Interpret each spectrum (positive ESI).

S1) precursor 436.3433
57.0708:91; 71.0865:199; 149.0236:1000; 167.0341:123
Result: C26H46NO4+; most likely C26H42O4 as [M+NH4]+. No structure assigned. Elutes at 4910 s.
Ranked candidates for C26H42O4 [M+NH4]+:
- Dinonyl phthalate, CCCCCCCCCOC(=O)c1ccccc1C(=O)OCCCCCCCCC (0.11)
- Octyl decyl phthalate, CCCCCCCCCCOC(=O)c1ccccc1C(=O)OCCCCCCCC (0.05)
- 1-O-heptyl 2-O-undecyl benzene-1,2-dicarboxylate, CCCCCCCCCCCOC(=O)c1ccccc1C(=O)OCCCCCCC (0.04)
- bis(2-ethylheptyl) benzene-1,2-dicarboxylate, CCCCCC(CC)COC(=O)c1ccccc1C(=O)OCC(CC)CCCCC (0.03)
- not listed (0.77)
Peaks:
- m/z 57.0708 C4H9+
- m/z 71.0865 C5H11+
- m/z 149.0236 C8H5O3+
- m/z 167.0341 C8H7O4+

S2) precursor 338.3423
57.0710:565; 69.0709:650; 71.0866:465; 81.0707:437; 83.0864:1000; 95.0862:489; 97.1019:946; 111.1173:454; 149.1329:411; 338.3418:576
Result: C22H44NO+; most likely C22H43NO as [M+H]+. No structure assigned. Elutes at 4912 s.
Peaks:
- m/z 57.0710 C4H9+
- m/z 69.0709 C5H9+
- m/z 71.0866 C5H11+
- m/z 81.0707 C6H9+
- m/z 83.0864 C6H11+
- m/z 95.0862 C7H11+
- m/z 97.1019 C7H13+
- m/z 111.1173 C8H15+
- m/z 149.1329 C11H17+
- m/z 338.3418 C22H44NO+ precursor

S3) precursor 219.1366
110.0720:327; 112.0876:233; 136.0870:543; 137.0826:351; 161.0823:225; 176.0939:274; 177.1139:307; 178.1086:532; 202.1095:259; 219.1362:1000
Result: Ion formula probably C10H15N6+. Elutes at 4924 s.
Peaks:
- m/z 110.0720 C5H8N3+
- m/z 112.0876 C5H10N3+
- m/z 136.0870 C7H10N3+
- m/z 137.0826 C6H9N4+
- m/z 161.0823 C8H9N4+
- m/z 176.0939 C8H10N5+
- m/z 178.1086 C8H12N5+
- m/z 202.1095 C10H12N5+
- m/z 219.1362 C10H15N6+ precursor

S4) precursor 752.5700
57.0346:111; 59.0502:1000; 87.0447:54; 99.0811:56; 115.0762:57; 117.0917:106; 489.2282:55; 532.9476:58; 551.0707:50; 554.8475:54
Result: Tentative formulas, best first: C43H78NO9+ (score 0.55, explains 62%). If right, neutral C43H77NO9, [M+H]+. If C43H78NO9+: main product ions: 117.0917 C6H13O2+, 115.0762 C6H11O2+, 99.0811 C6H11O+, 87.0447 C4H7O2+, 59.0502 C3H7O+, 57.0346 C3H5O+. Elutes at 4930 s.

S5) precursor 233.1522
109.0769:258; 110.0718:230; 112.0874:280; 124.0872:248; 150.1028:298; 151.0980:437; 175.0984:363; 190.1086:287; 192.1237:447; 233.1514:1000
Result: Composition C11H17N6+; not identified further. Elutes at 4930 s.
Peaks:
- m/z 109.0769 C6H9N2+
- m/z 110.0718 C5H8N3+
- m/z 112.0874 C5H10N3+
- m/z 124.0872 C6H10N3+
- m/z 150.1028 C8H12N3+
- m/z 151.0980 C7H11N4+
- m/z 175.0984 C9H11N4+
- m/z 190.1086 C9H12N5+
- m/z 233.1514 C11H17N6+ precursor

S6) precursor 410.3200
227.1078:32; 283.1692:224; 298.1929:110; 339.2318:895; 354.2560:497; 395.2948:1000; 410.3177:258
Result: Tentative formulas, best first: C26H40N3O+ (score 0.10, explains 81%). Precursor loses C4H8 to 354.2560. Elutes at 4931 s.

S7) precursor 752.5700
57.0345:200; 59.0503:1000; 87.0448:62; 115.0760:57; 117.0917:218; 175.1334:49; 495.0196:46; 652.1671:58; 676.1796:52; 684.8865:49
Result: Small ions: 117.0917 C6H13O2+, 115.0760 C6H11O2+, 87.0448 C4H7O2+, 59.0503 C3H7O+, 57.0345 C3H5O+. Elutes at 4932 s.

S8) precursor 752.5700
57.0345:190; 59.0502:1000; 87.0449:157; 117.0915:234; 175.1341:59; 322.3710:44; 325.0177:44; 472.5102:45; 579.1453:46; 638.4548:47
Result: Tentative formulas, best first: C41H79NNaO9+ (score 0.11, explains 73%). Small ions: 117.0915 C6H13O2+, 87.0449 C4H7O2+, 59.0502 C3H7O+, 57.0345 C3H5O+. Elutes at 4933 s.

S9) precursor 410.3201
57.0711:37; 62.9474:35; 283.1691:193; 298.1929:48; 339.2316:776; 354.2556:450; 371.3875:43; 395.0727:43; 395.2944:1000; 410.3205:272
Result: Tentative formulas, best first: C26H40N3O+ (score 0.14, explains 77%). Precursor loses C4H8 to 354.2556. Elutes at 4934 s.

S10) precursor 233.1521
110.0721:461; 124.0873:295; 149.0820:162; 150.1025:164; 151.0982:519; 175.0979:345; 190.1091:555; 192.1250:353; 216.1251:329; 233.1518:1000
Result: Composition C11H17N6+; not identified further. This scan alone may not settle the call. Elutes at 4937 s.
Peaks:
- m/z 110.0721 C5H8N3+
- m/z 124.0873 C6H10N3+
- m/z 149.0820 C7H9N4+
- m/z 150.1025 C8H12N3+
- m/z 151.0982 C7H11N4+
- m/z 175.0979 C9H11N4+
- m/z 190.1091 C9H12N5+
- m/z 192.1250 C9H14N5+
- m/z 216.1251 C11H14N5+
- m/z 233.1518 C11H17N6+ precursor

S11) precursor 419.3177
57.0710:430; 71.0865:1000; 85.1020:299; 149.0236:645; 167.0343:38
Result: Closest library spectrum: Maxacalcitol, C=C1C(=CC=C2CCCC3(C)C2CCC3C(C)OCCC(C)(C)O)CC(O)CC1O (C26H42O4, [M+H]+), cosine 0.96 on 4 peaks; too weak to name it. Tentative formulas, best first: C26H43O4+ (score 0.90, explains 82%). If right, neutral C26H42O4, [M+H]+. If C26H43O4+: assigned ions: 149.0236 C8H5O3+, 85.1020 C6H13+, 71.0865 C5H11+, 57.0710 C4H9+. Elutes at 4939 s.

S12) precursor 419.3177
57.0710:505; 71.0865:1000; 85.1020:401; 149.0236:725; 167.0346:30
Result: Small ions: 85.1020 C6H13+, 71.0865 C5H11+. Elutes at 4940 s.

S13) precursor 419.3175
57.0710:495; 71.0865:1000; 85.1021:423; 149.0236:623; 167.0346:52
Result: Small ions: 85.1021 C6H13+, 71.0865 C5H11+. Elutes at 4942 s.

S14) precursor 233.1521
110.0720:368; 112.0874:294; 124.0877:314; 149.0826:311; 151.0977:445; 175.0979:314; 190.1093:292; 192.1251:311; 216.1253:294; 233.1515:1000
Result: Composition C11H17N6+; not identified further. This scan alone may not settle the call. Elutes at 4942 s.
Peaks:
- m/z 110.0720 C5H8N3+
- m/z 112.0874 C5H10N3+
- m/z 124.0877 C6H10N3+
- m/z 149.0826 C7H9N4+
- m/z 151.0977 C7H11N4+
- m/z 175.0979 C9H11N4+
- m/z 190.1093 C9H12N5+
- m/z 192.1251 C9H14N5+
- m/z 216.1253 C11H14N5+
- m/z 233.1515 C11H17N6+ precursor

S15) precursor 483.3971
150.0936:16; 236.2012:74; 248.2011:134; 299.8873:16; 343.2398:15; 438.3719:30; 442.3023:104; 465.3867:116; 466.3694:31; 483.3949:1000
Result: C31H51N2O2+; most likely C31H50N2O2 as [M+H]+. No structure assigned. Elutes at 4943 s.
Peaks:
- m/z 236.2012 C15H26NO+
- m/z 248.2011 C16H26NO+
- m/z 343.2398 C21H31N2O2+
- m/z 438.3719 C30H48NO+
- m/z 465.3867 C31H49N2O+
- m/z 466.3694 C31H48NO2+
- m/z 483.3949 C31H51N2O2+ precursor

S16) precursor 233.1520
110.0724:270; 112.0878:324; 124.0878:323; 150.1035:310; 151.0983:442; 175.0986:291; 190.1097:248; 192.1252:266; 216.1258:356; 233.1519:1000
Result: Composition C11H17N6+; not identified further. This scan alone may not settle the call. Elutes at 4944 s.
Peaks:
- m/z 110.0724 C5H8N3+
- m/z 112.0878 C5H10N3+
- m/z 124.0878 C6H10N3+
- m/z 150.1035 C8H12N3+
- m/z 151.0983 C7H11N4+
- m/z 175.0986 C9H11N4+
- m/z 190.1097 C9H12N5+
- m/z 192.1252 C9H14N5+
- m/z 216.1258 C11H14N5+
- m/z 233.1519 C11H17N6+ precursor

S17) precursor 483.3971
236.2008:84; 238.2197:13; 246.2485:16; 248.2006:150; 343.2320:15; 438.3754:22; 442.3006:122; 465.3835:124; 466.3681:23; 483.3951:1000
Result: C31H51N2O2+; most likely C31H50N2O2 as [M+H]+. No structure assigned. Elutes at 4945 s.
Peaks:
- m/z 236.2008 C15H26NO+
- m/z 248.2006 C16H26NO+
- m/z 438.3754 C30H48NO+
- m/z 465.3835 C31H49N2O+
- m/z 466.3681 C31H48NO2+
- m/z 483.3951 C31H51N2O2+ precursor

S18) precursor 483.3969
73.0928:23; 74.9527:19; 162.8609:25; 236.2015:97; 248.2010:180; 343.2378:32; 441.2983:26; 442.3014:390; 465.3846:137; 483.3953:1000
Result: Composition C31H51N2O2+; not identified further. Elutes at 4946 s.
Peaks:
- m/z 236.2015 C15H26NO+
- m/z 248.2010 C16H26NO+
- m/z 343.2378 C21H31N2O2+
- m/z 465.3846 C31H49N2O+
- m/z 483.3953 C31H51N2O2+ precursor

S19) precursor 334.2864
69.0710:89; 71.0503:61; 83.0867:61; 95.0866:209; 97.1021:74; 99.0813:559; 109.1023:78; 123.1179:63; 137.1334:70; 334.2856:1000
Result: Tentative formulas, best first: C20H36N3O+ (score 0.49, explains 63%). Small ions: 137.1334 C10H17+, 123.1179 C9H15+, 109.1023 C8H13+, 99.0813 C6H11O+, 97.1021 C7H13+, 95.0866 C7H11+, 83.0867 C6H11+. Elutes at 4946 s.

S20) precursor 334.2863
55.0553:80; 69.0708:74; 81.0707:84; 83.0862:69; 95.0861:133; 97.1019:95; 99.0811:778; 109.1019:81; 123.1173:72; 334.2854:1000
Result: Small ions: 123.1173 C9H15+, 109.1019 C8H13+, 99.0811 C6H11O+, 97.1019 C7H13+, 95.0861 C7H11+, 83.0862 C6H11+, 81.0707 C6H9+, 69.0708 C5H9+, 55.0553 C4H7+. Elutes at 4948 s.

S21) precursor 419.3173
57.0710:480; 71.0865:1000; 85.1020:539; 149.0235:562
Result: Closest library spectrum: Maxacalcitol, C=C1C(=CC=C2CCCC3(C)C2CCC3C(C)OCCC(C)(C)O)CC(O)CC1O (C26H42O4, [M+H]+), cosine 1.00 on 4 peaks; too weak to name it. Tentative formulas, best first: C26H43O4+ (score 0.89, explains 100%). If right, neutral C26H42O4, [M+H]+. If C26H43O4+: main product ions: 149.0235 C8H5O3+, 85.1020 C6H13+, 71.0865 C5H11+, 57.0710 C4H9+. Elutes at 4949 s.

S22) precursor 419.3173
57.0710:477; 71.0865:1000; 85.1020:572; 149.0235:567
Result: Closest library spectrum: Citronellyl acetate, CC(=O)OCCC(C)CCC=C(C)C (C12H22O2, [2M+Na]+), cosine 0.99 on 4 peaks; too weak to name it. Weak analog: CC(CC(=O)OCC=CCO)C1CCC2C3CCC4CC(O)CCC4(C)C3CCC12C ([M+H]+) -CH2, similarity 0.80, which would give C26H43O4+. Tentative formulas, best first: C26H43O4+ (score 0.89, explains 100%). If right, neutral C26H42O4, [M+H]+. If C26H43O4+: fragments: 149.0235 C8H5O3+, 85.1020 C6H13+, 71.0865 C5H11+, 57.0710 C4H9+. Elutes at 4950 s.

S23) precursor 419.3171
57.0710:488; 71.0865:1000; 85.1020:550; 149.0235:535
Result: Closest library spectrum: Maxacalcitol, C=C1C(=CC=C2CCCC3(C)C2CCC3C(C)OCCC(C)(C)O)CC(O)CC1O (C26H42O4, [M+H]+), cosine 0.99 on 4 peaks; too weak to name it. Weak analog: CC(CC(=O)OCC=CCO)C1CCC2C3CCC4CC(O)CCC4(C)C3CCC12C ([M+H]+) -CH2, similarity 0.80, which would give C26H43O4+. Tentative formulas, best first: C26H43O4+ (score 0.85, explains 100%). If right, neutral C26H42O4, [M+H]+. If C26H43O4+: fragment formulas: 149.0235 C8H5O3+, 85.1020 C6H13+, 71.0865 C5H11+, 57.0710 C4H9+. Elutes at 4952 s.

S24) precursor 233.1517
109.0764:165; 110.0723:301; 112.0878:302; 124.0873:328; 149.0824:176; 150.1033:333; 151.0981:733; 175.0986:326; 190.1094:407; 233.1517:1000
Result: C11H17N6+; most likely C11H16N6 as [M+H]+. No structure assigned. This scan alone may not settle the call. Elutes at 4952 s.
Peaks:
- m/z 109.0764 C6H9N2+
- m/z 110.0723 C5H8N3+
- m/z 112.0878 C5H10N3+
- m/z 124.0873 C6H10N3+
- m/z 149.0824 C7H9N4+
- m/z 150.1033 C8H12N3+
- m/z 151.0981 C7H11N4+
- m/z 175.0986 C9H11N4+
- m/z 190.1094 C9H12N5+
- m/z 233.1517 C11H17N6+ precursor

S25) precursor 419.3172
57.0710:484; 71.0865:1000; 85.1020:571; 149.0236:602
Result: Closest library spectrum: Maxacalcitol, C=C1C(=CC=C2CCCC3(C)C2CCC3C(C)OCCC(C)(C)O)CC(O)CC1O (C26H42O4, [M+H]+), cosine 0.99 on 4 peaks; too weak to name it. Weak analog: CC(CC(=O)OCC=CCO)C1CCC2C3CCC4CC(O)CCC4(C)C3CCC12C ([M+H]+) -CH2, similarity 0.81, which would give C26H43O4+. Tentative formulas, best first: C26H43O4+ (score 0.77, explains 80%). If right, neutral C26H42O4, [M+H]+. If C26H43O4+: peaks explained: 149.0236 C8H5O3+, 85.1020 C6H13+, 71.0865 C5H11+, 57.0710 C4H9+. Elutes at 4953 s.

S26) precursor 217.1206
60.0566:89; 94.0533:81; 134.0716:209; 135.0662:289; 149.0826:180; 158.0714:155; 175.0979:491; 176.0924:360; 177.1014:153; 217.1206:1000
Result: Ion formula probably C10H13N6+. Elutes at 4954 s.
Peaks:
- m/z 94.0533 C5H6N2+•
- m/z 134.0716 C7H8N3+
- m/z 135.0662 C6H7N4+
- m/z 149.0826 C7H9N4+
- m/z 158.0714 C9H8N3+
- m/z 175.0979 C9H11N4+
- m/z 217.1206 C10H13N6+ precursor

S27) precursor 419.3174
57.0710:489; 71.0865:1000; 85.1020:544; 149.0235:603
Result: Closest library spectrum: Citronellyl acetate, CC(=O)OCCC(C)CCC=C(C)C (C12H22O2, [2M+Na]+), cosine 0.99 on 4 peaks; too weak to name it. Tentative formulas, best first: C26H43O4+ (score 0.74, explains 79%). If right, neutral C26H42O4, [M+H]+. If C26H43O4+: fragment formulas: 149.0235 C8H5O3+, 85.1020 C6H13+, 71.0865 C5H11+, 57.0710 C4H9+. Elutes at 4955 s.

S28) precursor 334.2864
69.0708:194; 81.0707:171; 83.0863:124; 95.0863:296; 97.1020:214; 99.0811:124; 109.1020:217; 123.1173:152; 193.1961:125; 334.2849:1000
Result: Ion formula probably C20H36N3O+. Elutes at 4955 s.
Ranked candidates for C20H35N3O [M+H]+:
- CC(=O)CCCCCCCCCCCCN(CCC#N)CCC#N (in silico) (0.11)
- not listed (0.89)
Peaks:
- m/z 69.0708 C5H9+
- m/z 81.0707 C6H9+
- m/z 83.0863 C6H11+
- m/z 95.0863 C7H11+
- m/z 97.1020 C7H13+
- m/z 99.0811 C6H11O+
- m/z 109.1020 C8H13+
- m/z 123.1173 C9H15+
- m/z 193.1961 C14H25+
- m/z 334.2849 C20H36N3O+ precursor

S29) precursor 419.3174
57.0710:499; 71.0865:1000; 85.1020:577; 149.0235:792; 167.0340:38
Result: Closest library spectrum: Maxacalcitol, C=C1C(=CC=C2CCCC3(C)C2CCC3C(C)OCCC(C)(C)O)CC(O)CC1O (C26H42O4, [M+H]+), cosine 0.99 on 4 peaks; too weak to name it. Tentative formulas, best first: C26H43O4+ (score 0.89, explains 100%). If right, neutral C26H42O4, [M+H]+. If C26H43O4+: main product ions: 149.0235 C8H5O3+, 85.1020 C6H13+, 71.0865 C5H11+, 57.0710 C4H9+. Elutes at 4956 s.

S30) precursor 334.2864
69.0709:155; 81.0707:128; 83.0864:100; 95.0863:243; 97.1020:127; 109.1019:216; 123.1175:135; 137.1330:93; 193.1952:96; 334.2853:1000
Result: Ion formula probably C20H36N3O+. Elutes at 4956 s.
Ranked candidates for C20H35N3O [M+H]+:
- CC(=O)CCCCCCCCCCCCN(CCC#N)CCC#N (in silico) (0.11)
- not listed (0.89)
Peaks:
- m/z 69.0709 C5H9+
- m/z 81.0707 C6H9+
- m/z 83.0864 C6H11+
- m/z 95.0863 C7H11+
- m/z 97.1020 C7H13+
- m/z 109.1019 C8H13+
- m/z 123.1175 C9H15+
- m/z 137.1330 C10H17+
- m/z 193.1952 C14H25+
- m/z 334.2853 C20H36N3O+ precursor

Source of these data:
Organism or sample type: Streptomyces coelicolor
MS platform: Diones UltiMate 3000
Preparation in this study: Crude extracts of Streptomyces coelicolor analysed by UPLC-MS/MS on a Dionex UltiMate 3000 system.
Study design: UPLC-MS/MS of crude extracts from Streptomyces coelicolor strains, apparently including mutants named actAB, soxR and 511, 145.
Data set: Streptomyces data August 2019
Keywords: Streptomyces
Accession: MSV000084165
